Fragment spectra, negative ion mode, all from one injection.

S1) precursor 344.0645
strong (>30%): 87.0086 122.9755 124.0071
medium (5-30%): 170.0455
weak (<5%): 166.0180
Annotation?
Formula candidates: C10H18NO10S- 0.10. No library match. The spectrum may be mixed. RT 41 s. Energy setting: 30.

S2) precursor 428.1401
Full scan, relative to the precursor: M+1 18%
strong (>30%): 124.0072 142.0506 [C6H8NO3-]
medium (5-30%): 59.0138 [C2H3O2-] 83.0137 [C4H3O2-] 87.0088 [C3H3O3-] 89.0242 [C3H5O3-] 96.9601 179.0562 [C6H11O6-]
weak (<5%): 55.0189 [C3H3O-] 58.0299 [C2H4NO-] 206.9580
Which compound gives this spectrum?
[M+HCOO]- of C14H25NO11; a weak lead is Glycan Lacto-N-biose, CC(=O)NC1C(O)OC(CO)C(O)C1OC1OC(CO)C(O)C(O)C1O or something close to it. RT 48 s. Energy setting: 30.
Structure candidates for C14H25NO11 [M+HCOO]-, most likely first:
Glycan Lacto-N-biose, CC(=O)NC1C(O)OC(CO)C(O)C1OC1OC(CO)C(O)C(O)C1O 0.54
GlcNAcbeta1-3Galbeta, CC(=O)NC1C(OC2C(O)C(O)OC(CO)C2O)OC(CO)C(O)C1O 0.09
beta-GalNAc-(1->4)-Gal, CC(=O)NC1C(OC2C(CO)OC(O)C(O)C2O)OC(CO)C(O)C1O 0.06
CC(=O)NC(C=O)C(OC1OC(CO)C(O)C(O)C1O)C(O)C(O)CO 0.05
alpha-Galf-(1->3)-GlcpNAc, CC(=O)NC1C(O)OC(CO)C(O)C1OC1OC(C(O)CO)C(O)C1O 0.03
other 0.23

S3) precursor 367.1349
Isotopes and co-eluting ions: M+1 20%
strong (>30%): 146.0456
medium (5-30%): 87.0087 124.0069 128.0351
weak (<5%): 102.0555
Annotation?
Formula: undetermined. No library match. RT 40 s. Energy setting: 30.

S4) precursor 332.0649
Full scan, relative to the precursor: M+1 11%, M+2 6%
strong (>30%): 110.9755 [CH3O4S-]
medium (5-30%): 128.0350 [C5H6NO3-] 185.0563
weak (<5%): 167.0211
Best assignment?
Tentative composition C9H18NO10S-. This ion alone may not settle the call. RT 41 s. Energy setting: 30.

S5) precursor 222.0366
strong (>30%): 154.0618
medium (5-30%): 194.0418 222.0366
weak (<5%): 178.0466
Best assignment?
Formula candidates: C6H12N3O2S2- 0.10. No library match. The spectrum may be mixed. RT 33 s. Energy setting: 30.

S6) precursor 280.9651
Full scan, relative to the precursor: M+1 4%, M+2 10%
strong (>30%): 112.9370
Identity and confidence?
Reads as inorganic or metal-containing ion. RT 57 s. Energy setting: 30.

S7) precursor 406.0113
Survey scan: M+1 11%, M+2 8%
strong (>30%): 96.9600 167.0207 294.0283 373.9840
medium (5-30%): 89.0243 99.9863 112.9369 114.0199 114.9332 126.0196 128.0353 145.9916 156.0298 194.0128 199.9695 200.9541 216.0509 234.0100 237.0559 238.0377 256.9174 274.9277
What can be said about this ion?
Neutral losses: CH4O to 373.9840. Formula candidates: C10H16NO12S2- 0.55. Assuming C10H16NO12S2-: fragment formulas: 373.9840 C9H12NO11S2-, 294.0283 C9H12NO8S-, 238.0377 C7H12NO6S-, 199.9695 C3H6NO5S2-, 194.0128 C5H8NO5S-, 167.0207 C5H11O2S2-, 156.0298 C6H6NO4-, 145.9916 C4H4NO3S-, 128.0353 C5H6NO3-, 126.0196 C5H4NO3-, 114.0199 C4H4NO3-, 112.9369 HO3S2-, 99.9863 C3H2NOS-, 96.9600 HO4S-, 89.0243 C3H5O3-. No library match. RT 56 s. Energy setting: 30.

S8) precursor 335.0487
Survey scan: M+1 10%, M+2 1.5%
strong (>30%): 167.0200 [C5H3N4O3-]
Best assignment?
Tentative composition C10H7N8O6-. This ion alone may not settle the call. RT 57 s. Energy setting: 30.

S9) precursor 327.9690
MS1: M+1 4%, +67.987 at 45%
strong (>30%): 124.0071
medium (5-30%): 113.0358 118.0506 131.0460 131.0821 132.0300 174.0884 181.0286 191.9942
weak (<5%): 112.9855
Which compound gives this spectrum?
Formula: undetermined. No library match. RT 36 s. Energy setting: 30.

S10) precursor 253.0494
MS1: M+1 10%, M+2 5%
strong (>30%): 124.0071 [C2H6NO3S- taurine] 253.0493 [precursor]
medium (5-30%): 191.0493 [C6H11N2O3S-] 192.0332 [C6H10NO4S-] 235.0390 [C7H11N2O5S-] 236.0226 [C7H10NO6S-]
Annotation?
[M-H]- of C7H14N2O6S, probably Glutaurine, NC(CCC(=O)NCCS(=O)(=O)O)C(=O)O. RT 38 s. Energy setting: 30.
Structure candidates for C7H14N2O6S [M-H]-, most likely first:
Glutaurine, NC(CCC(=O)NCCS(=O)(=O)O)C(=O)O 0.79
other 0.21

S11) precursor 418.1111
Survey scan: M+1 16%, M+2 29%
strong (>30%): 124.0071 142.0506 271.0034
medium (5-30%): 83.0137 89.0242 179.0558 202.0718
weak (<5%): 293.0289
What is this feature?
Formula: undetermined. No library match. RT 38 s. Energy setting: 30.

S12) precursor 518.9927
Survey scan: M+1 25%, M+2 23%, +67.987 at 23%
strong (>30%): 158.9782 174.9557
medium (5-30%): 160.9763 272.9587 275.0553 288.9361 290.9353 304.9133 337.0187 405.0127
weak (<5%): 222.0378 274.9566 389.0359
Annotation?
Reads as inorganic or metal-containing ion. RT 33 s. Energy setting: 30.

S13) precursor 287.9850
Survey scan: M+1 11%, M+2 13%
strong (>30%): 208.0282 [C6H10NO5S-] 287.9847 [precursor]
medium (5-30%): 96.9600 [HO4S-] 112.9370 [HO3S2-] 124.0073 [C2H6NO3S-] 130.0508 [C5H8NO3-] 133.0134 [C4H5O5-] 140.9863 [C2H5O5S-] 160.8416 162.0228 [C5H8NO3S-] 174.0405 [C6H8NO5-] 206.0122 [C6H8NO5S-] 224.0234 [C6H10NO6S-]
weak (<5%): 167.9967 [C3H6NO5S-]
What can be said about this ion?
Tentative composition C6H10NO8S2-. RT 50 s. Energy setting: 30.

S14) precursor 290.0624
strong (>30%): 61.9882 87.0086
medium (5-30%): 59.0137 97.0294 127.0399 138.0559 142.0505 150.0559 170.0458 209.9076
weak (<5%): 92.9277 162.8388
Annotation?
Formula candidates: C9H12N3O8- 0.96. Assuming C9H12N3O8-: main product ions: 170.0458 C7H8NO4-, 150.0559 C8H8NO2-, 142.0505 C6H8NO3-, 138.0559 C7H8NO2-, 127.0399 C6H7O3-, 97.0294 C5H5O2-, 87.0086 C3H3O3-, 59.0137 C2H3O2-. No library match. The spectrum may be mixed. RT 45 s. Energy setting: 30.

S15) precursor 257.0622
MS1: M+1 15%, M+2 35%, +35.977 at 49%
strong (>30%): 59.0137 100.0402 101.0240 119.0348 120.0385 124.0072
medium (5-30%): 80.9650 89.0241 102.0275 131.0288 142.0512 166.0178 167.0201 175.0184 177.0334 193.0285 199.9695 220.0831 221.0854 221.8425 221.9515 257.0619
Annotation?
Composition C8H15ClNO6-; not identified further. What was isolated is the M+1 isotope of that ion. RT 38 s. Energy setting: 30.

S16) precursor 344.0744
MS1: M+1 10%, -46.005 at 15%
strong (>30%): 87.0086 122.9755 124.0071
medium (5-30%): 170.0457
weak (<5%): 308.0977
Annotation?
Composition C11H19ClNO9-; not identified further. This ion alone may not settle the call. RT 40 s. Energy setting: 30.

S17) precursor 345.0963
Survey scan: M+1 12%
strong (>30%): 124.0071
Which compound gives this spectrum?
Formula candidates: C12H18N4O6P- 0.40. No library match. RT 39 s. Energy setting: 30.

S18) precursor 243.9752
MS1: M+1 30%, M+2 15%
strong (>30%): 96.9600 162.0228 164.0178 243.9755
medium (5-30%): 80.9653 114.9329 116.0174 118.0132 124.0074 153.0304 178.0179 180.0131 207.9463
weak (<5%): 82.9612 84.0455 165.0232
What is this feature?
Neutral losses: SO3 to 164.0178, C5H7NO3 to 114.9329. Formula: undetermined. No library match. RT 55 s. Energy setting: 30.

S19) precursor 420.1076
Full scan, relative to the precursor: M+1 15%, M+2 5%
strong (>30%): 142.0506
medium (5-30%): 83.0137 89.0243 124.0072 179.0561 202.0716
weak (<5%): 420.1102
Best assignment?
Formula candidates: C15H22N3O9S- 0.80. If right, neutral C15H23N3O9S, [M-H]-. Assuming C15H22N3O9S-: fragment formulas: 202.0716 C8H12NO5-, 179.0561 C6H11O6-, 142.0506 C6H8NO3-, 124.0072 C2H6NO3S-, 89.0243 C3H5O3-, 83.0137 C4H3O2-. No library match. RT 40 s. Energy setting: 30.

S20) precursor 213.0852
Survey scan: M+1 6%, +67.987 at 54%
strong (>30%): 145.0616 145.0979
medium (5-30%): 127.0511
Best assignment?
Formula: undetermined. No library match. RT 36 s. Energy setting: 30.

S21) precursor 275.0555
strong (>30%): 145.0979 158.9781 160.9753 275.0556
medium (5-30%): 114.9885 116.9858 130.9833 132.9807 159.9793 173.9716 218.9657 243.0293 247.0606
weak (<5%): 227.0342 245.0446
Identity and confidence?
Formula: undetermined. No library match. The spectrum may be mixed. RT 33 s. Energy setting: 30.

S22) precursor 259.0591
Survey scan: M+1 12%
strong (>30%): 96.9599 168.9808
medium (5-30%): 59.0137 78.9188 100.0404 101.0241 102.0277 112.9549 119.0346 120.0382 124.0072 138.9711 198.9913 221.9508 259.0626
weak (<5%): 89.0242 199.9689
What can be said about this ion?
Formula: undetermined. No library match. RT 40 s. Energy setting: 30.

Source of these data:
Sample origin: Mus musculus
Instrument: Thermo Orbitrap Exploris 120
Treatment: saline control (gavage)
Strain: C57BL/6J
Dose: 0 mg/kg
Material: ileal contents
Time: 8 weeks
Extract: 80% methanol-water
Study: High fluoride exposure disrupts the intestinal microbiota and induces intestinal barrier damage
